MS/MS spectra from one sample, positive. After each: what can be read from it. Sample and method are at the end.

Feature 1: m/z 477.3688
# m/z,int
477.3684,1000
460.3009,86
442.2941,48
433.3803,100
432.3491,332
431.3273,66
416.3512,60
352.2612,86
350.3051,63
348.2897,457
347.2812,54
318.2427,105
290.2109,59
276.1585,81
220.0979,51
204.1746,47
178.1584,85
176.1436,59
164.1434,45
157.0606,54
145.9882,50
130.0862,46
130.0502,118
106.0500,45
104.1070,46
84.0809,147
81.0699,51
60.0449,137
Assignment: Tentative composition C28H49N2O4+. Confidence 0.54. tR 6.0 min.
Peak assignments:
60.0449 C2H6NO+
81.0699 C6H9+
84.0809 C5H10N+
104.1070 C5H14NO+
106.0500 C3H8NO3+
130.0502 C5H8NO3+
130.0862 C6H12NO2+
157.0606 C6H9N2O3+
164.1434 C11H18N+
176.1436 C12H18N+
178.1584 C12H20N+
204.1746 C14H22N+
276.1585 C16H22NO3+
290.2109 C18H28NO2+
318.2427 C20H32NO2+
347.2812 C22H37NO2+•
348.2897 C22H38NO2+
350.3051 C22H40NO2+
352.2612 C21H36O4+•
416.3512 C27H46NO2+
431.3273 C26H43N2O3+
477.3684 C28H49N2O4+ (precursor)

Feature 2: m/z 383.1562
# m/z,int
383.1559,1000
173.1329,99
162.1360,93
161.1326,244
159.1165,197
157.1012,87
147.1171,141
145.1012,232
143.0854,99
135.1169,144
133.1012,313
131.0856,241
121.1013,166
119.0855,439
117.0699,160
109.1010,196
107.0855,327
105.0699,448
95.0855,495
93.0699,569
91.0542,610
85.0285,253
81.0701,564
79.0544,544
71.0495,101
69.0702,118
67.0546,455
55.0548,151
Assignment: Fragments with one fitting formula: 173.1329 C13H17+, 161.1326 C12H17+, 159.1165 C12H15+, 157.1012 C12H13+, 147.1171 C11H15+, 145.1012 C11H13+, 143.0854 C11H11+, 135.1169 C10H15+, 133.1012 C10H13+, 131.0856 C10H11+, 121.1013 C9H13+, 119.0855 C9H11+, 117.0699 C9H9+, 109.1010 C8H13+, 107.0855 C8H11+, 105.0699 C8H9+, 95.0855 C7H11+, 93.0699 C7H9+, 91.0542 C7H7+, 85.0285 C4H5O2+, 81.0701 C6H9+, 79.0544 C6H7+, 71.0495 C4H7O+, 69.0702 C5H9+, 67.0546 C5H7+. Commonly read as 91.0542 (benzyl or tropylium), though other structures fit. Candidate ion formulas, none certain: C16H23N4O7+ (score 0.49, explains 97%). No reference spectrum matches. tR 4.6 min.

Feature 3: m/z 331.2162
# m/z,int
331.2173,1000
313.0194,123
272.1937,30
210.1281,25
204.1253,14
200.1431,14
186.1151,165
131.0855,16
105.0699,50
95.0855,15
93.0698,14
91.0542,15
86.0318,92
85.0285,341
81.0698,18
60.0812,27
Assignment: Fragments with one fitting formula: 105.0699 C8H9+, 85.0285 C4H5O2+, 81.0698 C6H9+, 60.0812 C3H10N+. Commonly read as 85.0285 (the acylcarnitine marker), though other structures fit. No formula scored well. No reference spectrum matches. tR 5.0 min.

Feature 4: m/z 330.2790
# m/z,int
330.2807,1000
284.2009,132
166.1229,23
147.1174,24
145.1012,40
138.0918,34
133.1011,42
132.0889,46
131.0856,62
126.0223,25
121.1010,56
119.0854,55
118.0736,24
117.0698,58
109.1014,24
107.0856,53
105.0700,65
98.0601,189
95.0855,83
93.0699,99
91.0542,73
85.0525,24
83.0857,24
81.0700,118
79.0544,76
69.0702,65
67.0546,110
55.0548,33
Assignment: C22H36NO+; most likely C22H35NO as [M+H]+. No structure assigned. Confidence 0.75. tR 5.8 min.
Structure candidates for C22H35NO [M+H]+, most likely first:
CCCCCC=CCC=CCC=CCC=CCCCC1=NCCO1 (in silico) (14%)
something else (86%)
Peak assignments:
55.0548 C4H7+
67.0546 C5H7+
69.0702 C5H9+
79.0544 C6H7+
81.0700 C6H9+
83.0857 C6H11+
91.0542 C7H7+
93.0699 C7H9+
95.0855 C7H11+
98.0601 C5H8NO+
105.0700 C8H9+
107.0856 C8H11+
109.1014 C8H13+
117.0698 C9H9+
119.0854 C9H11+
121.1010 C9H13+
131.0856 C10H11+
133.1011 C10H13+
138.0918 C8H12NO+
145.1012 C11H13+
147.1174 C11H15+
166.1229 C10H16NO+
330.2807 C22H36NO+ (precursor)

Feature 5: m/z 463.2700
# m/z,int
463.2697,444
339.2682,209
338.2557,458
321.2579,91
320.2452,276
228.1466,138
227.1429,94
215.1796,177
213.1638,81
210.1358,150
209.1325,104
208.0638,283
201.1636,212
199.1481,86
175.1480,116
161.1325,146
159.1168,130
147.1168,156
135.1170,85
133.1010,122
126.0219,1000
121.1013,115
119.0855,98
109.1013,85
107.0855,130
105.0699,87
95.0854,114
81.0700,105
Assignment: Fragments with one fitting formula: 161.1325 C12H17+, 159.1168 C12H15+, 147.1168 C11H15+, 135.1170 C10H15+, 133.1010 C10H13+, 121.1013 C9H13+, 119.0855 C9H11+, 109.1013 C8H13+, 107.0855 C8H11+, 105.0699 C8H9+, 95.0854 C7H11+, 81.0700 C6H9+. No formula scored well. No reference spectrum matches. tR 4.7 min.

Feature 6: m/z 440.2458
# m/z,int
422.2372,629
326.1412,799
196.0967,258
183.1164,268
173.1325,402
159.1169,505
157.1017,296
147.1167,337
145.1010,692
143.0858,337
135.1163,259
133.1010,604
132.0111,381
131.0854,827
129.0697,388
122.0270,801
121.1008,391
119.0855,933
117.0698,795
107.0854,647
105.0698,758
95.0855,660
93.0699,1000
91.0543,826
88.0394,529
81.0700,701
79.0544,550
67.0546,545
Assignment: [M+H]+ of C23H37NO5S; a weak lead is LTE4, CCCCCC=CCC=CC=CC=CC(SCC(N)C(=O)O)C(O)CCCC(=O)O or something close to it. Confidence 0.58. tR 4.6 min.
Peak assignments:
67.0546 C5H7+
79.0544 C6H7+
81.0700 C6H9+
88.0394 C3H6NO2+
91.0543 C7H7+
93.0699 C7H9+
95.0855 C7H11+
105.0698 C8H9+
107.0854 C8H11+
117.0698 C9H9+
119.0855 C9H11+
121.1008 C9H13+
122.0270 C3H8NO2S+
129.0697 C10H9+
131.0854 C10H11+
132.0111 C4H6NO2S+
133.1010 C10H13+
135.1163 C10H15+
143.0858 C11H11+
145.1010 C11H13+
147.1167 C11H15+
157.1017 C12H13+
159.1169 C12H15+
173.1325 C13H17+
183.1164 C14H15+
196.0967 C10H14NO3+
326.1412 C16H24NO4S+
422.2372 C23H36NO4S+

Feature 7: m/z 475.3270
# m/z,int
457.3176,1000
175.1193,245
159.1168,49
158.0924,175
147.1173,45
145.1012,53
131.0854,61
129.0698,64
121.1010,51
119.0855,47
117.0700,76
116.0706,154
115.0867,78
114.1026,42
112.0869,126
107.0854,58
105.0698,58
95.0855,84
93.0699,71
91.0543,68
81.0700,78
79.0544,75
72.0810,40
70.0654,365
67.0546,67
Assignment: Candidate ion formulas, none certain: C26H43N4O4+ (score 0.72, explains 100%). The first would be C26H42N4O4 as [M+H]+. Under C26H43N4O4+: peaks explained: 457.3176 C26H41N4O3+, 175.1193 C6H15N4O2+, 159.1168 C12H15+, 158.0924 C6H12N3O2+, 147.1173 C11H15+, 145.1012 C11H13+, 131.0854 C10H11+, 129.0698 C10H9+, 121.1010 C9H13+, 119.0855 C9H11+, 117.0700 C9H9+, 116.0706 C5H10NO2+, 115.0867 C5H11N2O+, 114.1026 C5H12N3+, 112.0869 C5H10N3+, 107.0854 C8H11+, 105.0698 C8H9+, 95.0855 C7H11+, 93.0699 C7H9+, 91.0543 C7H7+, 81.0700 C6H9+, 79.0544 C6H7+, 72.0810 C4H10N+, 70.0654 C4H8N+, 67.0546 C5H7+. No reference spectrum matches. tR 4.8 min.

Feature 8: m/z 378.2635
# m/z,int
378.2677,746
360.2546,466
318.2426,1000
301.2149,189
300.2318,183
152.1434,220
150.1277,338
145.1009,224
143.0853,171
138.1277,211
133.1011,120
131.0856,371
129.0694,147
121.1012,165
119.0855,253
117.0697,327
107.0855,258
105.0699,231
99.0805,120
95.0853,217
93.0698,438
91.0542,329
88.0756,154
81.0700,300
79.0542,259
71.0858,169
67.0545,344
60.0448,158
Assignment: Losses from the precursor: C2H4O2 to 318.2426. Fragments with one fitting formula: 152.1434 C10H18N+, 150.1277 C10H16N+, 145.1009 C11H13+, 143.0853 C11H11+, 138.1277 C9H16N+, 133.1011 C10H13+, 131.0856 C10H11+, 129.0694 C10H9+, 121.1012 C9H13+, 119.0855 C9H11+, 117.0697 C9H9+, 107.0855 C8H11+, 105.0699 C8H9+, 99.0805 C6H11O+, 95.0853 C7H11+, 93.0698 C7H9+, 91.0542 C7H7+, 88.0756 C4H10NO+, 81.0700 C6H9+, 79.0542 C6H7+, 71.0858 C5H11+, 67.0545 C5H7+, 60.0448 C2H6NO+. Commonly read as 91.0542 (benzyl or tropylium), though other structures fit. No formula scored well. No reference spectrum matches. tR 4.6 min.

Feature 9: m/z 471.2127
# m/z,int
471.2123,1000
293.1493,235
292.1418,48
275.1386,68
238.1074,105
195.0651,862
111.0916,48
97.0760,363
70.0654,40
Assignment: C25H31N2O7+; most likely C25H30N2O7 as [M+H]+. No structure assigned. Confidence 0.78. tR 4.8 min.
Peak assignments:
70.0654 C4H8N+
97.0760 C5H9N2+
111.0916 C6H11N2+
195.0651 C10H11O4+
238.1074 C12H16NO4+
275.1386 C15H19N2O3+
293.1493 C15H21N2O4+
471.2123 C25H31N2O7+ (precursor)

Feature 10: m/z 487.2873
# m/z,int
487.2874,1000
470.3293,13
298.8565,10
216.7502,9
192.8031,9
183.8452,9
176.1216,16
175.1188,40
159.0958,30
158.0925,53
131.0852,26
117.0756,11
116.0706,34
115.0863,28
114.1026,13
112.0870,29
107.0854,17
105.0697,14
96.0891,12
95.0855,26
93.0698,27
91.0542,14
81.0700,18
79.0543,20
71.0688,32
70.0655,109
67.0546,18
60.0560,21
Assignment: Fragments with one fitting formula: 158.0925 C6H12N3O2+, 131.0852 C10H11+, 116.0706 C5H10NO2+, 115.0863 C5H11N2O+, 114.1026 C5H12N3+, 112.0870 C5H10N3+, 107.0854 C8H11+, 105.0697 C8H9+, 95.0855 C7H11+, 93.0698 C7H9+, 91.0542 C7H7+, 81.0700 C6H9+, 79.0543 C6H7+, 70.0655 C4H8N+, 67.0546 C5H7+. Commonly read as 70.0655 (proline immonium), though other structures fit. Candidate ion formulas, none certain: C21H39N6O7+ (score 0.18, explains 85%). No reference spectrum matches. tR 6.0 min.

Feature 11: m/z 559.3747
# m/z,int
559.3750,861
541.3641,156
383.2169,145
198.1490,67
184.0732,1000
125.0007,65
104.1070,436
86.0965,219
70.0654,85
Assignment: Losses from the precursor: H2O to 541.3641. Candidate ion formulas, none certain: C32H51N2O6+ (score 0.86, explains 93%). The first would be C32H50N2O6 as [M+H]+. Under C32H51N2O6+: assigned ions: 541.3641 C32H49N2O5+, 383.2169 C19H31N2O6+, 198.1490 C11H20NO2+, 104.1070 C5H14NO+, 86.0965 C5H12N+, 70.0654 C4H8N+. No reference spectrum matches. tR 4.9 min.

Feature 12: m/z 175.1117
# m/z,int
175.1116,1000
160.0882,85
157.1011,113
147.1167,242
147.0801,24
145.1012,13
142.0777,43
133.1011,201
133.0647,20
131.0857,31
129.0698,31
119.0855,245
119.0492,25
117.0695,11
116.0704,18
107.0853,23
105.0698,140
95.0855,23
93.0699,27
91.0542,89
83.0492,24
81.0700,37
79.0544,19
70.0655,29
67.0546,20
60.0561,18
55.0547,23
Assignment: Losses from the precursor: H2O to 157.1011, CO to 147.1167, C2H2O to 133.1011, C2H6O to 129.0698. Fragments with one fitting formula: 157.1011 C12H13+, 147.1167 C11H15+, 147.0801 C10H11O+, 145.1012 C11H13+, 133.1011 C10H13+, 131.0857 C10H11+, 129.0698 C10H9+, 119.0855 C9H11+, 107.0853 C8H11+, 105.0698 C8H9+, 95.0855 C7H11+, 93.0699 C7H9+, 91.0542 C7H7+, 83.0492 C5H7O+, 81.0700 C6H9+, 79.0544 C6H7+, 67.0546 C5H7+, 55.0547 C4H7+. Commonly read as 91.0542 (benzyl or tropylium), though other structures fit. No formula scored well. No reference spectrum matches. tR 5.0 min.

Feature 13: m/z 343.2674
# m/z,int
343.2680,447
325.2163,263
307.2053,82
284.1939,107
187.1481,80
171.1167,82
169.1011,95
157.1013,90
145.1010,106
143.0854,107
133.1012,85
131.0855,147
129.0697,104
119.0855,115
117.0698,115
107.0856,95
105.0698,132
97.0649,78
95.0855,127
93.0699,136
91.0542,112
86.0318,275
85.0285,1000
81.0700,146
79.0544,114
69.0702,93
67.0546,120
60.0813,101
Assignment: The ion is C19H36NO4+. The selected precursor is its M+1 isotope peak. Confidence 0.93. tR 5.1 min.

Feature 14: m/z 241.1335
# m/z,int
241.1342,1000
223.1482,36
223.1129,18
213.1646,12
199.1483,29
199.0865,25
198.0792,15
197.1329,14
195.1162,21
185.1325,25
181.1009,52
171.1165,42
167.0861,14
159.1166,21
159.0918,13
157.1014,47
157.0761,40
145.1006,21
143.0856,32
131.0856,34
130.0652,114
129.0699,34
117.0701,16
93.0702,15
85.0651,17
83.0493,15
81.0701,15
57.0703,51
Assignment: [M+H]+ of C15H16N2O; a weak lead is Labradorin 1, CC(C)Cc1ncc(-c2c[nH]c3ccccc23)o1 or something close to it. Confidence 0.50. tR 5.5 min.
Structure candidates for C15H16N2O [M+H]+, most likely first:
Labradorin 1, CC(C)Cc1ncc(-c2c[nH]c3ccccc23)o1 (40%)
something else (60%)
Peak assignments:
57.0703 C4H9+
81.0701 C6H9+
83.0493 C5H7O+
85.0651 C5H9O+
93.0702 C7H9+
117.0701 C9H9+
129.0699 C10H9+
130.0652 C9H8N+
131.0856 C10H11+
143.0856 C11H11+
145.1006 C11H13+
157.0761 C10H9N2+
157.1014 C12H13+
159.0918 C10H11N2+
159.1166 C12H15+
167.0861 C13H11+
171.1165 C13H15+
181.1009 C14H13+
185.1325 C14H17+
198.0792 C12H10N2O+•
199.0865 C12H11N2O+
241.1342 C15H17N2O+ (precursor)

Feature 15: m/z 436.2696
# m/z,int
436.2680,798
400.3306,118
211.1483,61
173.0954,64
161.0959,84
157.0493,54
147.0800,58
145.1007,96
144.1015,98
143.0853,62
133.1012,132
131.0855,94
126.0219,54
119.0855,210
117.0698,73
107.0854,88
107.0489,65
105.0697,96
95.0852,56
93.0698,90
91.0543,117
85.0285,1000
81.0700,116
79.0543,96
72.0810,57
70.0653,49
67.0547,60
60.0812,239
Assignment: Tentative composition C24H38NO6+. Confidence 0.86. tR 4.6 min.
Peak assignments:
60.0812 C3H10N+
67.0547 C5H7+
70.0653 C4H8N+
72.0810 C4H10N+
79.0543 C6H7+
81.0700 C6H9+
85.0285 C4H5O2+
91.0543 C7H7+
93.0698 C7H9+
95.0852 C7H11+
105.0697 C8H9+
107.0489 C7H7O+
107.0854 C8H11+
117.0698 C9H9+
119.0855 C9H11+
131.0855 C10H11+
133.1012 C10H13+
143.0853 C11H11+
144.1015 C7H14NO2+
145.1007 C11H13+
147.0800 C10H11O+
157.0493 C7H9O4+
161.0959 C11H13O+
173.0954 C12H13O+
211.1483 C16H19+
436.2680 C24H38NO6+ (precursor)

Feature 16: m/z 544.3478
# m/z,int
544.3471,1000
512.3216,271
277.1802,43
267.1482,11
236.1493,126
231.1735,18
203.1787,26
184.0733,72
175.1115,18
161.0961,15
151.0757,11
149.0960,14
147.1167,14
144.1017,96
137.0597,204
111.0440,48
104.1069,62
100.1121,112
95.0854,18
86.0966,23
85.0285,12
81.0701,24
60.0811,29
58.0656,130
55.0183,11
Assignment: Losses from the precursor: CH4O to 512.3216. Candidate ion formulas, none certain: C28H50NO9+ (score 0.83, explains 94%). Under C28H50NO9+: fragments: 512.3216 C27H46NO8+, 277.1802 C17H25O3+, 236.1493 C10H22NO5+, 231.1735 C16H23O+, 203.1787 C15H23+, 175.1115 C12H15O+, 161.0961 C11H13O+, 151.0757 C9H11O2+, 149.0960 C10H13O+, 147.1167 C11H15+, 144.1017 C7H14NO2+, 137.0597 C8H9O2+, 111.0440 C6H7O2+, 104.1069 C5H14NO+, 100.1121 C6H14N+, 95.0854 C7H11+, 86.0966 C5H12N+, 85.0285 C4H5O2+, 81.0701 C6H9+, 60.0811 C3H10N+, 58.0656 C3H8N+, 55.0183 C3H3O+. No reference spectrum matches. tR 4.9 min.

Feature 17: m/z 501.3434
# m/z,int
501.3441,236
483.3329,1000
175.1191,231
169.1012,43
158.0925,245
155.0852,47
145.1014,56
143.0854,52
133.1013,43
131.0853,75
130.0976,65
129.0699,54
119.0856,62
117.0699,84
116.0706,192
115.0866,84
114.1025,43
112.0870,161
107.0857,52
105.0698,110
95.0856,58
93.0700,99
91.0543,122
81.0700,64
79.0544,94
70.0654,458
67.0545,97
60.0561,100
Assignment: C28H45N4O4+; most likely C28H44N4O4 as [M+H]+. No structure assigned. Class: Carboxylic acids and derivatives. Confidence 0.84. tR 5.2 min.
Peak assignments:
67.0545 C5H7+
70.0654 C4H8N+
79.0544 C6H7+
81.0700 C6H9+
91.0543 C7H7+
93.0700 C7H9+
95.0856 C7H11+
105.0698 C8H9+
107.0857 C8H11+
112.0870 C5H10N3+
114.1025 C5H12N3+
115.0866 C5H11N2O+
116.0706 C5H10NO2+
117.0699 C9H9+
119.0856 C9H11+
129.0699 C10H9+
130.0976 C5H12N3O+
131.0853 C10H11+
133.1013 C10H13+
143.0854 C11H11+
145.1014 C11H13+
155.0852 C12H11+
158.0925 C6H12N3O2+
169.1012 C13H13+
175.1191 C6H15N4O2+
483.3329 C28H43N4O3+
501.3441 C28H45N4O4+ (precursor)

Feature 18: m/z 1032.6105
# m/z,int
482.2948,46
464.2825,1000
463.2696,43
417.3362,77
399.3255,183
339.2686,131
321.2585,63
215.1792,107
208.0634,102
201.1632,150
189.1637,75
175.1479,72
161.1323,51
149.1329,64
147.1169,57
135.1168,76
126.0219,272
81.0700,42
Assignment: Fragments with one fitting formula: 161.1323 C12H17+, 149.1329 C11H17+, 147.1169 C11H15+, 135.1168 C10H15+. No formula scored well. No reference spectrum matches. tR 4.6 min.

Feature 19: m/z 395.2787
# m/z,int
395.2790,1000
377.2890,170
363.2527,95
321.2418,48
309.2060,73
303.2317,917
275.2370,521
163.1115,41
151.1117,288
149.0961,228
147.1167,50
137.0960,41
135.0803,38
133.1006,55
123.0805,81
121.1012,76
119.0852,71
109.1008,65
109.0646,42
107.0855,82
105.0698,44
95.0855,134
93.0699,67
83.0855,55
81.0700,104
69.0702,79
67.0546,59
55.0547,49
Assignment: C23H39O5+; most likely C23H38O5 as [M+H]+. No structure assigned. Confidence 0.72. tR 6.0 min.
Peak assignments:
55.0547 C4H7+
67.0546 C5H7+
69.0702 C5H9+
81.0700 C6H9+
83.0855 C6H11+
93.0699 C7H9+
95.0855 C7H11+
105.0698 C8H9+
107.0855 C8H11+
109.0646 C7H9O+
109.1008 C8H13+
119.0852 C9H11+
121.1012 C9H13+
123.0805 C8H11O+
133.1006 C10H13+
135.0803 C9H11O+
137.0960 C9H13O+
147.1167 C11H15+
149.0961 C10H13O+
151.1117 C10H15O+
163.1115 C11H15O+
275.2370 C19H31O+
303.2317 C20H31O2+
309.2060 C18H29O4+
321.2418 C20H33O3+
363.2527 C22H35O4+
395.2790 C23H39O5+ (precursor)

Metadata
Source given for the study: environmental samples
Mass spectrometer: Q Exactive
Sample: method: C18 reversed-phase, positive mode, Q Exactive DDA
Data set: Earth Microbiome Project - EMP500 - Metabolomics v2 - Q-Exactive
